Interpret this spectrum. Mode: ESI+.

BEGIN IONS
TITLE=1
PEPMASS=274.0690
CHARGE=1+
70.0657 27 C4H8N+
72.0813 6 C4H10N+
84.0448 7 C4H6NO+
84.0812 22 C5H10N+
102.0917 4 C5H12NO+
113.0000 30 C3H6KO2+
129.1023 5
137.0458 100 C4H9O5+
138.0495 5
175.1188 5
END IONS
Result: Tentative composition C9H17KNO6+. This ion alone may not settle the call. Retention 22 s.

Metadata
Mass spectrometer: Q Exactive Plus
Sample metadata: run type: pooled QC; method: C8 reverse phase, positive mode ddMS2, Q Exactive Plus
Data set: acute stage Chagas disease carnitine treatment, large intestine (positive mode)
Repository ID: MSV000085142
